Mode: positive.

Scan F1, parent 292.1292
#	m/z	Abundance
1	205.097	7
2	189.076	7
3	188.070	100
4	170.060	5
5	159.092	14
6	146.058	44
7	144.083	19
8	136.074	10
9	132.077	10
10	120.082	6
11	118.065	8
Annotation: Composition C14H18N3O4+; not identified further. Observed at 1.6 min.

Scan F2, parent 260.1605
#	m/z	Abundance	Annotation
1	243.136	8
2	242.150	52
3	198.111	5	C10H16NO3+
4	197.127	41	C10H17N2O2+
5	196.144	27
6	167.025	4
7	157.106	5
8	152.104	6
9	149.011	9
10	132.102	46	C6H14NO2+
11	131.002	5
12	129.104	5
13	129.065	6	C5H9N2O2+
14	120.082	7
15	115.086	5	C5H11N2O+
16	112.088	6
17	101.071	10	C4H9N2O+
18	87.099	4
19	86.097	61	C5H12N+
20	85.033	5
21	84.044	100	C4H6NO+
22	83.060	32	C4H7N2+
Annotation: [M+H]+ of C11H21N3O4; a weak lead is Gln-Leu, CC(C)CC(NC(=O)C(N)CCC(N)=O)C(=O)O or something close to it. Observed at 0.6 min.
Possible structures for C11H21N3O4 [M+H]+ (probability): Gln-Leu, CC(C)CC(NC(=O)C(N)CCC(N)=O)C(=O)O 0.54; Gln-Ile, CCC(C)C(NC(=O)C(N)CCC(N)=O)C(=O)O 0.05; not listed 0.41

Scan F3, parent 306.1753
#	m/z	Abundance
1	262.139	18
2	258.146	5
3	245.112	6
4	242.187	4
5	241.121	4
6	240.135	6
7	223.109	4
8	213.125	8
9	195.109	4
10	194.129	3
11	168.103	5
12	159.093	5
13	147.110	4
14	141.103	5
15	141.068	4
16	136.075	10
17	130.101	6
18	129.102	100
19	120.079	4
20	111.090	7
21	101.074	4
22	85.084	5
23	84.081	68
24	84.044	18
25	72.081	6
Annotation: Small ions: 111.090 C6H11N2+, 84.081 C5H10N+, 84.044 C4H6NO+, 72.081 C4H10N+. Possible markers: 84.081 (lysine or pipecolate immonium), 84.044 (glutamate or glutamine fragment). Observed at 0.8 min.

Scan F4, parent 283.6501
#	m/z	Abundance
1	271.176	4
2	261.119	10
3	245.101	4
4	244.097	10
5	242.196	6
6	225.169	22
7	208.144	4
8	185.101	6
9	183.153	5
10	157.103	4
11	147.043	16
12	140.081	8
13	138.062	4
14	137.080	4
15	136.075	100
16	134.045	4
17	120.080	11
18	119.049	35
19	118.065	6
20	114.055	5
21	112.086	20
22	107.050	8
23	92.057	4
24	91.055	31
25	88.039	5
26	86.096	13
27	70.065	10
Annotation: Small ions: 70.065 C4H8N+. Observed at 1.9 min.

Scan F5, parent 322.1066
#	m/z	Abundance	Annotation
1	259.075	10
2	233.060	22	C11H11N3OS+•
3	231.043	9	C8H11N2O4S+
4	215.047	8	C8H11N2O3S+
5	199.072	13	C5H15N2O4S+
6	195.088	12	C10H13NO3+•
7	193.065	29	C9H11N3S+•
8	188.032	7
9	187.053	18	C7H11N2O2S+
10	176.038	52	C9H8N2S+•
11	175.089	10	C7H15N2OS+
12	170.026	19	C7H8NO2S+
13	162.022	7
14	157.061	7
15	150.058	8
16	145.014	11
17	144.010	80	C5H6NO2S+
18	143.035	9
19	142.032	85	C6H8NOS+
20	141.047	12	C6H9N2S+
21	136.075	13
22	131.045	17	C4H7N2O3+
23	130.050	97
24	129.099	8
25	127.085	17	C6H11N2O+
26	116.016	100	C4H6NOS+
27	114.036	13	C5H8NS+
28	112.086	8	C5H10N3+
29	110.072	19
30	91.058	8
31	90.055	56	C3H8NO2+
32	86.989	7	C3H3OS+
33	86.095	8	C5H12N+
34	84.083	8
35	84.045	77	C4H6NO+
36	76.022	59	C2H6NS+
Annotation: [M+H]+ of C11H19N3O6S; a weak lead is COC(=O)CNC(=O)C(CS)NC(=O)CCC(N)C(=O)O or something close to it. Observed at 0.4 min.
Possible structures for C11H19N3O6S [M+H]+ (probability): COC(=O)CNC(=O)C(CS)NC(=O)CCC(N)C(=O)O 0.55; not listed 0.45

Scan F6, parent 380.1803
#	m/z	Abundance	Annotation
1	261.093	5
2	219.149	16
3	213.087	8	C9H13N2O4+
4	201.121	12	C9H17N2O3+
5	167.082	13
6	150.058	12
7	136.076	5
8	121.084	9
9	120.080	100
10	102.055	9
11	72.081	9	C4H10N+
Annotation: [M+H]+ of C18H25N3O6; a weak lead is Asp-Val-Phe, CC(C)C(NC(=O)C(N)CC(=O)O)C(=O)NC(Cc1ccccc1)C(=O)O or something close to it. Observed at 1.5 min.

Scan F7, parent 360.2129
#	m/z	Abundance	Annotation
1	261.147	3
2	248.134	3
3	247.128	33	C10H19N2O5+
4	213.158	11	C11H21N2O2+
5	201.120	2
6	186.169	10
7	185.164	89	C10H21N2O+
8	169.130	2
9	149.059	3
10	148.059	57	C5H10NO4+
11	130.049	13	C5H8NO3+
12	129.099	2
13	120.078	2
14	102.052	2
15	100.077	2
16	87.101	3
17	86.096	100	C5H12N+
18	84.045	7	C4H6NO+
19	73.084	3
20	72.081	20	C4H10N+
21	69.070	2
Annotation: [M+H]+ of C16H29N3O6; a weak lead is Ile-Val-Glu, CCC(C)C(N)C(=O)NC(C(=O)NC(CCC(=O)O)C(=O)O)C(C)C or something close to it. Likely class: Polypeptides. Observed at 0.7 min.
Possible structures for C16H29N3O6 [M+H]+ (probability): Leu-Val-Glu, CC(C)CC(N)C(=O)NC(C(=O)NC(CCC(=O)O)C(=O)O)C(C)C 0.18; Ile-Val-Glu, CCC(C)C(N)C(=O)NC(C(=O)NC(CCC(=O)O)C(=O)O)C(C)C 0.09; Val-Leu-Glu, CC(C)CC(NC(=O)C(N)C(C)C)C(=O)NC(CCC(=O)O)C(=O)O 0.04; not listed 0.69

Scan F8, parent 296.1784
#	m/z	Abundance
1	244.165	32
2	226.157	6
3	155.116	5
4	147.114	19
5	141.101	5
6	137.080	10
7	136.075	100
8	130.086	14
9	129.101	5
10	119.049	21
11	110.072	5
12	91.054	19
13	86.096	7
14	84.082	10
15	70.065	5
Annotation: Small ions: 91.054 C7H7+, 86.096 C5H12N+, 70.065 C4H8N+. Possible markers: 91.054 (benzyl or tropylium). Observed at 1.3 min.

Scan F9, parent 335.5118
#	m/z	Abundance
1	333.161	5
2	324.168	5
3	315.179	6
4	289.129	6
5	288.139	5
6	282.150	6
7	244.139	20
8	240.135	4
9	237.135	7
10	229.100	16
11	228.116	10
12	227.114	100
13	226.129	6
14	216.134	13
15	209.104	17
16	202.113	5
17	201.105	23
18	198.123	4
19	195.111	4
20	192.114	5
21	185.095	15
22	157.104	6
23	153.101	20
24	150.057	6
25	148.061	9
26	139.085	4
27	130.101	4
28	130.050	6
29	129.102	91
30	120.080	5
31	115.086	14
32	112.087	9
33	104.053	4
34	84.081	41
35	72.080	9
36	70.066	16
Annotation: Small ions: 115.086 C5H11N2O+, 84.081 C5H10N+, 72.080 C4H10N+. Possible markers: 84.081 (lysine or pipecolate immonium). Observed at 0.8 min.

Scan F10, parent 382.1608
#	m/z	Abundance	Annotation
1	364.148	1
2	252.071	1
3	249.121	3
4	245.075	3
5	236.097	1
6	235.093	17
7	222.128	1
8	221.128	15	C12H17N2O2+
9	217.082	6
10	203.116	1
11	199.072	2
12	186.091	8	C12H12NO+
13	177.110	4
14	176.106	41	C11H14NO+
15	160.061	1
16	159.090	4	C10H11N2+
17	136.073	2
18	134.045	7
19	129.101	2
20	121.083	11
21	120.080	100
22	110.068	1
23	103.053	2
24	74.061	4
Annotation: [M+H]+ of C17H23N3O7; a weak lead is Phe-Thr-Asp, CC(O)C(NC(=O)C(N)Cc1ccccc1)C(=O)NC(CC(=O)O)C(=O)O or something close to it. Observed at 0.7 min.
Possible structures for C17H23N3O7 [M+H]+ (probability): Phe-Thr-Asp, CC(O)C(NC(=O)C(N)Cc1ccccc1)C(=O)NC(CC(=O)O)C(=O)O 0.65; not listed 0.35

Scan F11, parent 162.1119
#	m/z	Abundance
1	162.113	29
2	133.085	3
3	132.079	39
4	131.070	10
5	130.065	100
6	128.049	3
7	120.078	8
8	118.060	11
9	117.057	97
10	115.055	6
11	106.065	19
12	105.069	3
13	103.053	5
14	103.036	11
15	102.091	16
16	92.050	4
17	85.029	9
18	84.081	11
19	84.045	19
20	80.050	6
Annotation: Composition C7H16NO3+; not identified further. Much of the strong signal is not assigned to this ion. Observed at 0.3 min.

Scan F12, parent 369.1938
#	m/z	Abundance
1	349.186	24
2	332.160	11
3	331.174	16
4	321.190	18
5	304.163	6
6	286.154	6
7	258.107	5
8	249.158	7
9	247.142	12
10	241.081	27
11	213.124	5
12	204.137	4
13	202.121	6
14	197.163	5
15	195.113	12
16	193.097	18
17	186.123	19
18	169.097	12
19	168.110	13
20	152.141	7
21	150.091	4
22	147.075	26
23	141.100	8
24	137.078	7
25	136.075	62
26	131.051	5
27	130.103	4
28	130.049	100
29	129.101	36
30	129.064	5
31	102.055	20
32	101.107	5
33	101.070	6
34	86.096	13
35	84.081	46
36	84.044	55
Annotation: Neutral losses: HF to 349.186, CH4S to 321.190. Small ions: 130.049 C5H8NO3+, 102.055 C4H8NO2+, 101.070 C4H9N2O+, 86.096 C5H12N+, 84.081 C5H10N+, 84.044 C4H6NO+. Possible markers: 84.081 (lysine or pipecolate immonium), 84.044 (glutamate or glutamine fragment). Observed at 2.2 min.

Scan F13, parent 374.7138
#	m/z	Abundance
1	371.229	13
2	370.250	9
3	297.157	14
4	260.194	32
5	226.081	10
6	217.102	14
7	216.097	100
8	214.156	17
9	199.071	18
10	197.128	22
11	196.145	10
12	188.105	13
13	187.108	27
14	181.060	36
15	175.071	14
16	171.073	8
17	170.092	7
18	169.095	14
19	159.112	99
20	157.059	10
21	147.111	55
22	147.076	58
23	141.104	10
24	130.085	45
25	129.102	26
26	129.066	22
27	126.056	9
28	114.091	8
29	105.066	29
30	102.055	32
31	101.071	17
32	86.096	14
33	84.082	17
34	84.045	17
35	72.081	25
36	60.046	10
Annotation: Small ions: 147.111 C6H15N2O2+, 114.091 C6H12NO+, 101.071 C4H9N2O+, 86.096 C5H12N+, 72.081 C4H10N+. Observed at 0.9 min.

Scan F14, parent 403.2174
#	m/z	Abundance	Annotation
1	392.186	3
2	391.181	19
3	374.148	4
4	286.141	7
5	284.160	8
6	266.151	3
7	245.074	7	C9H13N2O6+
8	242.185	11
9	240.133	5
10	238.153	5	C12H20N3O2+
11	215.137	4	C10H19N2O3+
12	213.121	5	C10H17N2O3+
13	212.135	3
14	200.104	4
15	197.122	3
16	195.107	3
17	189.090	6	C12H13O2+
18	187.144	17
19	173.126	19	C8H17N2O2+
20	162.095	4
21	161.091	10	C6H13N2O3+
22	152.106	7	C9H14NO+
23	142.120	6
24	136.074	12
25	134.045	4
26	130.104	10
27	129.101	100
28	125.105	7	C7H13N2+
29	120.083	3
30	116.071	5
31	102.055	5	C4H8NO2+
32	101.107	4
33	86.096	32	C5H12N+
34	84.082	11
35	84.045	3
36	74.061	4
Annotation: Likely formula C17H30N4O7 ([M+H]+, ion C17H31N4O7+). This scan alone may not settle the call. Observed at 2.2 min.
Possible structures for C17H30N4O7 [M+H]+ (probability): CC(C)CC(N)C(=O)NC(CC(=O)O)C(=O)NCC(=O)NC(C(=O)O)C(C)C (in silico) 0.07; CCC(C)C(N)C(=O)NC(CC(=O)O)C(=O)NCC(=O)NC(C(=O)O)C(C)C (in silico) 0.06; not listed 0.87

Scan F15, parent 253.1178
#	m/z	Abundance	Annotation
1	207.110	2
2	167.088	2
3	166.086	15	C9H12NO2+
4	149.058	4
5	132.081	2
6	131.050	5
7	121.083	7
8	120.081	100
9	110.071	2
10	107.050	3
11	103.052	11	C8H7+
12	91.054	2
Annotation: [M+H]+ of C12H16N2O4; probably H-Phe-Ser-OH, NC(Cc1ccccc1)C(=O)NC(CO)C(=O)O or a near isomer. Likely class: Carboxylic acids and derivatives. Observed at 0.9 min.
Possible structures for C12H16N2O4 [M+H]+ (probability): H-Phe-Ser-OH, NC(Cc1ccccc1)C(=O)NC(CO)C(=O)O 0.72; not listed 0.28

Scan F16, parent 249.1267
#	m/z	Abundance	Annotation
1	245.147	2
2	244.140	6
3	227.114	3
4	226.131	7
5	217.148	3
6	216.145	16
7	199.118	11
8	182.115	3
9	182.091	4
10	181.105	8
11	167.082	9	C5H15N2O2S+
12	166.085	4	C9H12NO2+
13	157.099	11
14	156.114	4
15	148.073	3
16	147.077	3
17	144.079	3
18	141.101	6	C7H13N2O+
19	140.076	7
20	139.086	8	C7H11N2O+
21	136.080	2
22	134.084	5
23	131.045	3
24	124.088	3
25	121.084	12
26	120.080	100
27	113.107	3
28	113.090	3
29	112.085	14
30	110.071	3
31	103.054	31	C8H7+
32	102.053	3
33	98.060	3
34	88.041	4
35	86.097	4
36	70.067	12
Annotation: Best ion formula, uncertain: C10H21N2O3S+. This scan alone may not settle the call. Observed at 0.6 min.

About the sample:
Species: Mus musculus
MS platform: impact
Run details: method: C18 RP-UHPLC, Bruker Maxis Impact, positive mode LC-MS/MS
Tags: GNPS, Metabolomics, mus musculus
